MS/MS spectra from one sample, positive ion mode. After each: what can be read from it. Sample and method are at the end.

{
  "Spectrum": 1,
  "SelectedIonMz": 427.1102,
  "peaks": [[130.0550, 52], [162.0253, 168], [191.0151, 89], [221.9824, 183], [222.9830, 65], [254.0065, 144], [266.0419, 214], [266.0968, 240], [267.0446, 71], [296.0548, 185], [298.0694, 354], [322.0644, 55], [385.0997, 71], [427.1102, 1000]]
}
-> Mass differences fit C2H2O to 385.0997, C5H7NO3 to 298.0694. RT 3.3 min.

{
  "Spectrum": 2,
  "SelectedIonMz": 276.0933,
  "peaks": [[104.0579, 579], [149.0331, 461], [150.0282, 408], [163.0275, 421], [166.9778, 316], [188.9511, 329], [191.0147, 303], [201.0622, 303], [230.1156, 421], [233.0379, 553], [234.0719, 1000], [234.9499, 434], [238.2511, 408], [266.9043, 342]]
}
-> Mass differences fit C2H5NO2 to 201.0622. RT 3.4 min.

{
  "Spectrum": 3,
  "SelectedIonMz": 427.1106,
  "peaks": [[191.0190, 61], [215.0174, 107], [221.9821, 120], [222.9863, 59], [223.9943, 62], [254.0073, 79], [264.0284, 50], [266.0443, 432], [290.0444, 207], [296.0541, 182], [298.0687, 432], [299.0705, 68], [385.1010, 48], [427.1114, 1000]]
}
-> Reads as metal adduct ion. RT 3.8 min.

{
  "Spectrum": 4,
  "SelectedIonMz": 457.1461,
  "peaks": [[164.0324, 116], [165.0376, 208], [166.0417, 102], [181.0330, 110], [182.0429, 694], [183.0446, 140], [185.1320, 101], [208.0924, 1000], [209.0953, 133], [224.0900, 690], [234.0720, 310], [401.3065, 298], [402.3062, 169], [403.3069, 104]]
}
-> Unknown. RT 4.1 min.

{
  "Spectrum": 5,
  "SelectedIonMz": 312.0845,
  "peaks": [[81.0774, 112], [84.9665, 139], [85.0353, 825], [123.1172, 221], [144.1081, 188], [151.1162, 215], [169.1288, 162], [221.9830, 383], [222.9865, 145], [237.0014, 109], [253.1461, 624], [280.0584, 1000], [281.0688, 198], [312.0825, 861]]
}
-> Mass differences fit CH4O to 280.0584. RT 4.1 min.

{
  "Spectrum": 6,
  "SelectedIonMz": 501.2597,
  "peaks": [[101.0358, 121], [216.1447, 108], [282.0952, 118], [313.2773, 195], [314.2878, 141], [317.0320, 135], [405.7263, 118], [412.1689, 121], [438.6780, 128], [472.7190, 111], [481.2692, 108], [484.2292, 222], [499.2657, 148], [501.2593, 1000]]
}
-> Tentative composition C25H38N2NaO7+. This ion alone may not settle the call. RT 4.3 min.
Assigned peaks: m/z 484.2292 C25H35NNaO7+ (NH3 lost); m/z 501.2593 precursor

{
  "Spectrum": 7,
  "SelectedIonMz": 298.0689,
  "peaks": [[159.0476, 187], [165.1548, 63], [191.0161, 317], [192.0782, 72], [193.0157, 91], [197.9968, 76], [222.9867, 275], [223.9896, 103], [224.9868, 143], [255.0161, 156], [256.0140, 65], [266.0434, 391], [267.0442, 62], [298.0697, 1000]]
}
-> Mass differences fit CH4O to 266.0434. RT 4.4 min.

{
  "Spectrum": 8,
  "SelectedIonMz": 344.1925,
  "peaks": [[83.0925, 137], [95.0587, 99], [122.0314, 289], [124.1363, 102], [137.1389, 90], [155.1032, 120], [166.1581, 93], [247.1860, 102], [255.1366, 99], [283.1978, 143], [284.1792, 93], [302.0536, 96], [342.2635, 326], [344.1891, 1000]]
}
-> Unknown. RT 4.8 min.

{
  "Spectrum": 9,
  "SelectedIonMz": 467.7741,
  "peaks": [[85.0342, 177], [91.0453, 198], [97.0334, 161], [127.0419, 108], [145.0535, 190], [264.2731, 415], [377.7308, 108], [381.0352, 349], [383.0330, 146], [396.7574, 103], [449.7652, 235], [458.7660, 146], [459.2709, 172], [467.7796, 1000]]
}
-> Mass differences fit H2O to 449.7652. RT 8.4 min.

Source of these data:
Organism or sample type: Homo sapiens
Acquired on: impact
Method: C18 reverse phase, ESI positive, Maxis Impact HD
Clinical group: healthy
Extract: ethanol-water (9:1)
Time: day 24
Material: feces
Data set: Malawi Legume Study
